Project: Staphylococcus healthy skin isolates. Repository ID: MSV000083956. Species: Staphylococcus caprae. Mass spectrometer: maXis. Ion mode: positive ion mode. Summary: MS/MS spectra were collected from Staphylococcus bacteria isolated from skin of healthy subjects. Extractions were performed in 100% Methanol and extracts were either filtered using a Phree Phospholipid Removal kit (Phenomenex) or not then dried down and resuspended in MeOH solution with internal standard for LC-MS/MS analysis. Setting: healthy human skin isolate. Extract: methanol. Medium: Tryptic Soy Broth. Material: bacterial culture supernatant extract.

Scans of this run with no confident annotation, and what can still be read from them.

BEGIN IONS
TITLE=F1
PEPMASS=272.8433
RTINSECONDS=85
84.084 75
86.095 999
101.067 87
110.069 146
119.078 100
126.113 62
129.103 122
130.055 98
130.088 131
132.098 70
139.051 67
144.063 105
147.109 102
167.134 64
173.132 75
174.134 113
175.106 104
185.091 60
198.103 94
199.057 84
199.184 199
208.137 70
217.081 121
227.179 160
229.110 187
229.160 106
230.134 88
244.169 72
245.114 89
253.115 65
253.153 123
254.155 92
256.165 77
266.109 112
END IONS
Unknown.

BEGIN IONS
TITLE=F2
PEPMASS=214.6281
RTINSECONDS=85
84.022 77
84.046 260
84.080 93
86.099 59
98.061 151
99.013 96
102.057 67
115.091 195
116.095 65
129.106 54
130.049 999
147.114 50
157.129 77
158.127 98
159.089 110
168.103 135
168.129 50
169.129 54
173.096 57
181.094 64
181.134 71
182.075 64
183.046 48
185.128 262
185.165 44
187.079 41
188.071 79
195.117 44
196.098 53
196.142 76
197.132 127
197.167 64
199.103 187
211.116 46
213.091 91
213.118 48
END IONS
No annotation.

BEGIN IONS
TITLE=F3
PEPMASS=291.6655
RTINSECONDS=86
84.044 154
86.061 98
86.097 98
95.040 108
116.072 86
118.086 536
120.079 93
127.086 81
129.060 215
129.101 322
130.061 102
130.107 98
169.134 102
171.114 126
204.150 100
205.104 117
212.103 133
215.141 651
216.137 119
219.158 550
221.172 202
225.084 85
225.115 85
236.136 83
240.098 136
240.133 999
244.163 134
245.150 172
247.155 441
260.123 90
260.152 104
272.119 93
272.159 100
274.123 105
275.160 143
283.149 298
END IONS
By mass alone: 86.097 C5H12N+, 86.061 C4H8NO+.

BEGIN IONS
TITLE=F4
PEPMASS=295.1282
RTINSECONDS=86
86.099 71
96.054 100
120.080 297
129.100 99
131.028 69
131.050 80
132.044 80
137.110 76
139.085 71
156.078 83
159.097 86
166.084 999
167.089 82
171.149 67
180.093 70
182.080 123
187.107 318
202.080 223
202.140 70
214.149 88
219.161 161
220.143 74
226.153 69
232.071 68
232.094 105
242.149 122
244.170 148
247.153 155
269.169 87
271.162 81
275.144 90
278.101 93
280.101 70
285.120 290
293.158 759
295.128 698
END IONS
[M+H]+ of C14H18N2O5; best candidate, uncertain: Glutamylphenylalanine, NC(CCC(=O)NC(Cc1ccccc1)C(=O)O)C(=O)O.

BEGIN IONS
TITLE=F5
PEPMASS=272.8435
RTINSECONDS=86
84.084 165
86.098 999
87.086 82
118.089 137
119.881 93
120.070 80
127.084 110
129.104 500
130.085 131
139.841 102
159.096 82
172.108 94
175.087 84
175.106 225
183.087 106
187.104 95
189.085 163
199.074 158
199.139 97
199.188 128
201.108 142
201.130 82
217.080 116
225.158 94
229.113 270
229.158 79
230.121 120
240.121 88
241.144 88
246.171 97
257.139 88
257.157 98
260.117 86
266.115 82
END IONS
Not annotated.

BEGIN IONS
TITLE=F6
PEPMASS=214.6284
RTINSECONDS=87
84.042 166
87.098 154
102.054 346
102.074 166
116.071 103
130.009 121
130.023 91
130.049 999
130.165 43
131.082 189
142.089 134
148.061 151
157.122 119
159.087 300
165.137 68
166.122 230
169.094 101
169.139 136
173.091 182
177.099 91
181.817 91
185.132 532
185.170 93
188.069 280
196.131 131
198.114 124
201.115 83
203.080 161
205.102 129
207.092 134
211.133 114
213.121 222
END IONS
Unassigned.

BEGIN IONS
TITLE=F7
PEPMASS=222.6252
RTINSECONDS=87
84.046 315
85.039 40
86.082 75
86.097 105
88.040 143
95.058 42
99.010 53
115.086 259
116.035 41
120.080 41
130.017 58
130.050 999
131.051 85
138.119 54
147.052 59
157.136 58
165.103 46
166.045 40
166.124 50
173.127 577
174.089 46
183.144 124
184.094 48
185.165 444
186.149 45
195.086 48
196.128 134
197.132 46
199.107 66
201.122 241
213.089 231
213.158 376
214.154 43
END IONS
No annotation.

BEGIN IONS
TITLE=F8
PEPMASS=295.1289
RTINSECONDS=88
84.045 78 C4H6NO+
86.082 55
86.095 131 C5H12N+
102.056 98 C4H8NO2+
120.080 384 C8H10N+
129.067 55 C5H9N2O2+
142.088 50
143.117 46 C7H15N2O+
149.066 44
166.085 893 C9H12NO2+
167.093 144 C6H15O5+
182.081 54 C9H12NO3+
186.087 53
187.107 505 C8H15N2O3+
193.020 47
198.086 47
201.121 88
202.078 63
202.131 57
205.094 45
219.158 54
220.164 65
229.156 119
231.122 79
232.070 114
232.101 189
247.108 106 C13H15N2O3+ (CH4O2 lost)
247.158 78
248.160 66
265.158 95
275.142 77
278.099 103 C14H16NO5+ (NH3 lost)
285.117 103
293.107 102
293.155 298
295.127 999 C14H19N2O5+ precursor
END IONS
[M+H]+ of C14H18N2O5; best candidate, uncertain: Glutamylphenylalanine, NC(CCC(=O)NC(Cc1ccccc1)C(=O)O)C(=O)O. Likely class: Carboxylic acids and derivatives.
Structure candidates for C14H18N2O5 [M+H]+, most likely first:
  Glutamylphenylalanine, NC(CCC(=O)NC(Cc1ccccc1)C(=O)O)C(=O)O, p=61%
  4-amino-4-[(1-carboxy-2-phenylethyl)carbamoyl]butanoic acid, NC(CCC(=O)O)C(=O)NC(Cc1ccccc1)C(=O)O, p=14%
  other, p=25%
